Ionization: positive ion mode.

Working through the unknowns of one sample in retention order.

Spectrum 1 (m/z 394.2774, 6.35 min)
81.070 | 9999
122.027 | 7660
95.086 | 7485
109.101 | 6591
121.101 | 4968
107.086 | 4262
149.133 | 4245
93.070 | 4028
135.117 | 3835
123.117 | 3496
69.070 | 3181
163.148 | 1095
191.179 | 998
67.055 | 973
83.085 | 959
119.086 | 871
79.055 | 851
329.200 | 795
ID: Tentatively S-geranylgeranyl-cysteine, CC(C)=CCCC(C)=CCCC(C)=CCCC(C)=CCSCC(N)C(=O)O (C23H39NO2S, [M+H]+). Confidence 0.58.
Ranked candidates for C23H39NO2S [M+H]+: S-geranylgeranyl-cysteine, CC(C)=CCCC(C)=CCCC(C)=CCCC(C)=CCSCC(N)C(=O)O 0.58; CC(C)=CCCC(C)=CCC(C=C(C)CCC=C(C)C)SCC(N)C(=O)O 0.06; CC(C)=CCCC(C)=CCCC(C)=CCCC(C)=CCNC(CS)C(=O)O 0.05; CC(C)=CCCC(C)=CCCC(C)=CCCC(C)=CCOC(=O)C(N)CS 0.03; something else 0.28
Annotated peaks: 67.055: C5H7+; 69.070: C5H9+; 79.055: C6H7+; 81.070: C6H9+; 83.085: C6H11+; 93.070: C7H9+; 95.086: C7H11+; 107.086: C8H11+; 109.101: C8H13+; 119.086: C9H11+; 121.101: C9H13+; 122.027: C3H8NO2S+; 123.117: C9H15+; 135.117: C10H15+; 149.133: C11H17+; 163.148: C12H19+; 191.179: C14H23+

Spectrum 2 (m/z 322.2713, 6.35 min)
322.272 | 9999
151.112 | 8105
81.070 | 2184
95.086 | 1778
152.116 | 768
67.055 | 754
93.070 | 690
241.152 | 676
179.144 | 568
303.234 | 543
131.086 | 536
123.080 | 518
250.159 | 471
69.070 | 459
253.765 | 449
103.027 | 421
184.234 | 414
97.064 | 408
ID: Ion formula probably C18H37NNaO2+. Another ion of the same compound would help confirm this. Confidence 0.85.
Annotated peaks: 67.055: C5H7+; 69.070: C5H9+; 81.070: C6H9+; 93.070: C7H9+; 95.086: C7H11+; 97.064: C6H9O+; 123.080: C8H11O+; 151.112: C10H15O+; 322.272: C18H37NNaO2+ precursor

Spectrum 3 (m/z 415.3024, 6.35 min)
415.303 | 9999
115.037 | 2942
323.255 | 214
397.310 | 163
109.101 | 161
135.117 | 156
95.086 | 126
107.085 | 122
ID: Formula candidates: C21H44NaO6+ 0.11. By mass alone: 135.117 C10H15+, 109.101 C8H13+.

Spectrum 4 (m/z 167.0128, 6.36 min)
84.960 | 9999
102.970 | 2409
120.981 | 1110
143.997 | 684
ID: Reads as inorganic or metal-containing ion. Confidence 0.80.

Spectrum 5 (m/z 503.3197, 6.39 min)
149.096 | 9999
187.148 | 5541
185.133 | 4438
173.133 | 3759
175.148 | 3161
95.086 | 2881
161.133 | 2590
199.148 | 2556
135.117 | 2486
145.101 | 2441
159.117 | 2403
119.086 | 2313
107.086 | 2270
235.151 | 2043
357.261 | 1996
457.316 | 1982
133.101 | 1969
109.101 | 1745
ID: Formula candidates: C30H47O4S+ 0.42. Neutral losses: CH2O2 to 457.316, C6H10O4 to 357.261. By mass alone: 173.133 C13H17+, 161.133 C12H17+, 159.117 C12H15+, 149.096 C10H13O+, 145.101 C11H13+, 135.117 C10H15+, 133.101 C10H13+, 119.086 C9H11+, 109.101 C8H13+, 107.086 C8H11+, 95.086 C7H11+.

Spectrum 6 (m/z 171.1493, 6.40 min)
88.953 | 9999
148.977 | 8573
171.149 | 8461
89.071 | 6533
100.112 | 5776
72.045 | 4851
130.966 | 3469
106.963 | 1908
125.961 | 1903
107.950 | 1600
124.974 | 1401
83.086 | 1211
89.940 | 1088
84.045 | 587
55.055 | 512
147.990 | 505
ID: C9H19N2O+; most likely C9H18N2O as [M+H]+. No structure assigned. Some main peaks are unassigned, so the spectrum may be mixed.

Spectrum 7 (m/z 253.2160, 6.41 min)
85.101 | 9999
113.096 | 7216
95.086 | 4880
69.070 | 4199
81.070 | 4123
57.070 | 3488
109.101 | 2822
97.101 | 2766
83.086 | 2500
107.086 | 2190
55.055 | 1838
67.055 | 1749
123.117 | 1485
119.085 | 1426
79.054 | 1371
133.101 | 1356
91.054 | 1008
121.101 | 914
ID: Tentatively 10-keto palmitic acid, CCCCCCC(=O)CCCCCCCCC(=O)O (C16H30O3, [M+H-H2O]+). Confidence 0.58.
Ranked candidates for C16H30O3 [M+H-H2O]+: 10-keto palmitic acid, CCCCCCC(=O)CCCCCCCCC(=O)O 0.58; something else 0.42
Annotated peaks: 55.055: C4H7+; 57.070: C4H9+; 67.055: C5H7+; 69.070: C5H9+; 79.054: C6H7+; 81.070: C6H9+; 83.086: C6H11+; 85.101: C6H13+; 91.054: C7H7+; 95.086: C7H11+; 97.101: C7H13+; 107.086: C8H11+; 109.101: C8H13+; 113.096: C7H13O+; 119.085: C9H11+; 121.101: C9H13+; 123.117: C9H15+; 133.101: C10H13+

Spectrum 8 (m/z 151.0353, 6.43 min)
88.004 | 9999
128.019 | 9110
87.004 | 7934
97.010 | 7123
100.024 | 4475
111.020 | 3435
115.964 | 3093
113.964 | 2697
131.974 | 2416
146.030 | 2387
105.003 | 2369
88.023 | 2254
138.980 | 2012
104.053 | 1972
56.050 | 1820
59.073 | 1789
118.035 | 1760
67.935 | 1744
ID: Probably not a sample metabolite as such: magnesium adduct ion, MgC5H7N2O2+. Confidence 0.64.

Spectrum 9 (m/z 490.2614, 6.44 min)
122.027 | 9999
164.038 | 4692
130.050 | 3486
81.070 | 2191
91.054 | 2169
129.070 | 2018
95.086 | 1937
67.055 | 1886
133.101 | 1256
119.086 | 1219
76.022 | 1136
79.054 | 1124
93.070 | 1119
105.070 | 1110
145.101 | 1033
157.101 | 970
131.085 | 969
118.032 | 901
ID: Formula candidates: C27H40NO5S+ 0.42. By mass alone: 157.101 C12H13+, 145.101 C11H13+, 133.101 C10H13+, 131.085 C10H11+, 130.050 C5H8NO3+, 129.070 C10H9+, 119.086 C9H11+, 105.070 C8H9+, 95.086 C7H11+, 93.070 C7H9+, 91.054 C7H7+, 81.070 C6H9+, 79.054 C6H7+, 67.055 C5H7+.

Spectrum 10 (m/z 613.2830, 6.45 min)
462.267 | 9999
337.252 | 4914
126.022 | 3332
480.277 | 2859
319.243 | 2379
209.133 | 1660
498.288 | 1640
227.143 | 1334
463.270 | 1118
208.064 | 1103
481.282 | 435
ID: [M+NH4]+ of C26H45NO10S2; a weak lead is 3-Sulfocholyltaurine, CC(CCC(=O)NCCS(=O)(=O)O)C1CCC2C3C(O)CC4CC(OS(=O)(=O)O)CCC4(C)C3CC(O)C12C or something close to it. Class: Steroids and steroid derivatives. Confidence 0.52.
Ranked candidates for C26H45NO10S2 [M+NH4]+: 3-Sulfocholyltaurine, CC(CCC(=O)NCCS(=O)(=O)O)C1CCC2C3C(O)CC4CC(OS(=O)(=O)O)CCC4(C)C3CC(O)C12C 0.28; CC(CCC(=O)NCCS(=O)(=O)O)C1CCC2C3C(OS(=O)(=O)O)CC4CC(O)CCC4(C)C3CC(O)C12C 0.14; CC(CCC(=O)NCCS(=O)(=O)O)C1CCC2C3C(O)CC4CC(O)CCC4(C)C3CC(OS(=O)(=O)O)C12C (in silico) 0.03; something else 0.55
Annotated peaks: 126.022: C2H8NO3S+; 208.064: C7H14NO4S+; 227.143: C16H19O+; 462.267: C22H40NO9+

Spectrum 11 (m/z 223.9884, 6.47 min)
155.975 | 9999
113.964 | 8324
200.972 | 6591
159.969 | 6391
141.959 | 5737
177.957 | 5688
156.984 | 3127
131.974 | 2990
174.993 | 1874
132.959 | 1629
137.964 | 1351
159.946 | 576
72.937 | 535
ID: Reads as inorganic or metal-containing ion. Confidence 0.80.

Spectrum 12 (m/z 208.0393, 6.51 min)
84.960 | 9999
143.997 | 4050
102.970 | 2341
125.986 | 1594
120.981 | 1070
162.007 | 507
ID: Probably not a sample metabolite as such: calcium adduct ion, CaC7H10N3O2+. Confidence 0.80.

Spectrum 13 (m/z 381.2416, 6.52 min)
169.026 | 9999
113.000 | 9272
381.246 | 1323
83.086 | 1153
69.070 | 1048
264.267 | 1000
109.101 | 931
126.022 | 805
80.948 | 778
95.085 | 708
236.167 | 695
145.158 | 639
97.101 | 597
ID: Formula candidates: C18H38O6P+ 0.11. By mass alone: 145.158 C9H21O+, 109.101 C8H13+, 97.101 C7H13+, 95.085 C7H11+, 83.086 C6H11+, 69.070 C5H9+.

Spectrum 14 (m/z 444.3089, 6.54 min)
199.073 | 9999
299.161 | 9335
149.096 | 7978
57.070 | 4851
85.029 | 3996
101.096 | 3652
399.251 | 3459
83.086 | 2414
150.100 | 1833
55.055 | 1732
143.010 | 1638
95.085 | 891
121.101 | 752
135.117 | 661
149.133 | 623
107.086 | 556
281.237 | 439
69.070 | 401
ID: C20H47NO7P+; most likely C20H43O7P as [M+NH4]+. No structure assigned. This scan alone may not settle the call. Confidence 0.79.
Annotated peaks: 55.055: C4H7+; 57.070: C4H9+; 69.070: C5H9+; 83.086: C6H11+; 85.029: C4H5O2+; 95.085: C7H11+; 101.096: C6H13O+; 107.086: C8H11+; 121.101: C9H13+; 135.117: C10H15+; 143.010: C2H8O5P+; 149.096: C10H13O+; 149.133: C11H17+; 199.073: C6H16O5P+; 299.161: C12H28O6P+; 399.251: C18H40O7P+ (loss of C2H7N)

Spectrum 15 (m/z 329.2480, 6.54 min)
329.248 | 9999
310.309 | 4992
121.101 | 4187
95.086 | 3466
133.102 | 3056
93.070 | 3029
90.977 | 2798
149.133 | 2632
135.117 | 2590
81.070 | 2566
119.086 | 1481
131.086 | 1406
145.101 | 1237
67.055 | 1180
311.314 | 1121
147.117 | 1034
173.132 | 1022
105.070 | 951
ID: Composition C22H33O2+; not identified further. Confidence 1.00.
Annotated peaks: 67.055: C5H7+; 81.070: C6H9+; 93.070: C7H9+; 95.086: C7H11+; 105.070: C8H9+; 119.086: C9H11+; 121.101: C9H13+; 131.086: C10H11+; 133.102: C10H13+; 135.117: C10H15+; 145.101: C11H13+; 147.117: C11H15+; 149.133: C11H17+; 173.132: C13H17+; 329.248: C22H33O2+ precursor

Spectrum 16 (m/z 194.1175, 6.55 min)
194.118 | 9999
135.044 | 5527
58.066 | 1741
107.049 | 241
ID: Tentatively (4-carboxyphenyl)methyl-trimethylazanium, C[N+](C)(C)Cc1ccc(C(=O)O)cc1 (C11H16NO2, [M]+). Confidence 0.58.
Ranked candidates for C11H16NO2 [M]+: (4-carboxyphenyl)methyl-trimethylazanium, C[N+](C)(C)Cc1ccc(C(=O)O)cc1 0.58; (3-carboxyphenyl)methyl-trimethylazanium, C[N+](C)(C)Cc1cccc(C(=O)O)c1 0.06; something else 0.36
Annotated peaks: 58.066: C3H8N+; 107.049: C7H7O+ (loss of C4H9NO); 135.044: C8H7O2+ (loss of C3H9N); 194.118: C11H16NO2+ precursor

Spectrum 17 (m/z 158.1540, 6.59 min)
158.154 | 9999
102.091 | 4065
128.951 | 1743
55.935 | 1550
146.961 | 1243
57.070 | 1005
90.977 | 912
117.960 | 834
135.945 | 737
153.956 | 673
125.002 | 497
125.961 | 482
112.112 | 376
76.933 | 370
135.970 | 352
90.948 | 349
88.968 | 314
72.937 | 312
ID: C9H20NO+; most likely C9H19NO as [M+H]+. No structure assigned.

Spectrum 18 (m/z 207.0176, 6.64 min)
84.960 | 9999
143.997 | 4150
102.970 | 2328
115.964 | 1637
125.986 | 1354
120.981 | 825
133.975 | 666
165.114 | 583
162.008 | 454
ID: Reads as inorganic or metal-containing ion. Confidence 0.80.

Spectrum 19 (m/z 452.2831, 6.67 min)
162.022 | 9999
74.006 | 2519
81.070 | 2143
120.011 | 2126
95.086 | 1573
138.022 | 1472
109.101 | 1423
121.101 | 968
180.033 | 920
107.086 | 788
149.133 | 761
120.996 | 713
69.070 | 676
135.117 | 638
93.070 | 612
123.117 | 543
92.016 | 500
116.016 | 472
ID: Tentatively CC(=O)NC(CS(=O)CC=C(C)CCC=C(C)CCC=C(C)CCC=C(C)C)C(=O)O (C25H41NO4S, [M+H]+). Confidence 0.53.
Ranked candidates for C25H41NO4S [M+H]+: CC(=O)NC(CS(=O)CC=C(C)CCC=C(C)CCC=C(C)CCC=C(C)C)C(=O)O 0.53; something else 0.47
Annotated peaks: 69.070: C5H9+; 74.006: C2H4NS+; 81.070: C6H9+; 92.016: C2H6NOS+; 93.070: C7H9+; 95.086: C7H11+; 107.086: C8H11+; 109.101: C8H13+; 116.016: C4H6NOS+; 120.011: C3H6NO2S+; 120.996: C3H5O3S+; 121.101: C9H13+; 123.117: C9H15+; 135.117: C10H15+; 138.022: C3H8NO3S+; 149.133: C11H17+; 162.022: C5H8NO3S+; 180.033: C5H10NO4S+

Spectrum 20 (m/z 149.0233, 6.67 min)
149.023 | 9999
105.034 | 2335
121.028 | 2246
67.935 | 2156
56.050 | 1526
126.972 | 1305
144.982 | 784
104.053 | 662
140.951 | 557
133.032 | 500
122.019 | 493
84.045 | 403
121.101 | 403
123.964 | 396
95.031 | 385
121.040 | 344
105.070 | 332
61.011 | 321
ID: Composition C8H5O3+; not identified further.

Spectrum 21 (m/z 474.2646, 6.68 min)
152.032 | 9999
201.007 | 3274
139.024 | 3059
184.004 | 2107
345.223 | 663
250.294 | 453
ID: C25H41NNaO4S+; most likely C25H41NO4S as [M+Na]+. No structure assigned. Confidence 0.87.
Ranked candidates for C25H41NO4S [M+Na]+: CC(=O)NC(CS(=O)CC=C(C)CCC=C(C)CCC=C(C)CCC=C(C)C)C(=O)O 0.48; something else 0.52
Annotated peaks: 152.032: C5H7NNaO3+; 345.223: C20H34NaOS+

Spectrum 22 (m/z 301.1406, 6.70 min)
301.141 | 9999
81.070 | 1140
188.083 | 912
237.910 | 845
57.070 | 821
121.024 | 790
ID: C16H22NaO4+; most likely C16H22O4 as [M+Na]+. No structure assigned. Confidence 0.77.
Ranked candidates for C16H22O4 [M+Na]+: Diisobutyl phthalate, CC(C)COC(=O)c1ccccc1C(=O)OCC(C)C 0.34; something else 0.66
Annotated peaks: 57.070: C4H9+; 81.070: C6H9+; 188.083: C12H12O2+•; 301.141: C16H22NaO4+ precursor

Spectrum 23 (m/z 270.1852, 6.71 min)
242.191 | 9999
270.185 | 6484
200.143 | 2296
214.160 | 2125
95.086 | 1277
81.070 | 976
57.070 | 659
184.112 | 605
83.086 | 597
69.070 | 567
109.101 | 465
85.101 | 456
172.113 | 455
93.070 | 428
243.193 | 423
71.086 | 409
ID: C18H24NO+; most likely C18H23NO as [M+H]+. No structure assigned. Confidence 0.78.
Annotated peaks: 57.070: C4H9+; 69.070: C5H9+; 71.086: C5H11+; 81.070: C6H9+; 83.086: C6H11+; 85.101: C6H13+; 93.070: C7H9+; 95.086: C7H11+; 109.101: C8H13+; 172.113: C12H14N+ (loss of C6H10O); 184.112: C13H14N+ (loss of C5H10O); 200.143: C14H18N+ (loss of C4H6O); 214.160: C15H20N+ (loss of C3H4O); 242.191: C17H24N+ (loss of CO); 270.185: C18H24NO+ precursor

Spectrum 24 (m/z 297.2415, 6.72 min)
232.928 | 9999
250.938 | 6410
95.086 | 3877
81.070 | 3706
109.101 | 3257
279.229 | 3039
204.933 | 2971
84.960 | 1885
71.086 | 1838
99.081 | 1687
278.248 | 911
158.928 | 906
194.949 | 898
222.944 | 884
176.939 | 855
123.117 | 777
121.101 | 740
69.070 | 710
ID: Composition C18H33O3+; not identified further. Some main peaks are unassigned, so the spectrum may be mixed.

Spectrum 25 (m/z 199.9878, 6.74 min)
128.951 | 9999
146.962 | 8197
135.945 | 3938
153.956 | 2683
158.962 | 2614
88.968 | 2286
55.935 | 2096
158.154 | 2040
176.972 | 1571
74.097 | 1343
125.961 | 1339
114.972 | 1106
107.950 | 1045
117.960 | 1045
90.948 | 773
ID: Reads as inorganic or metal-containing ion. Confidence 0.80.
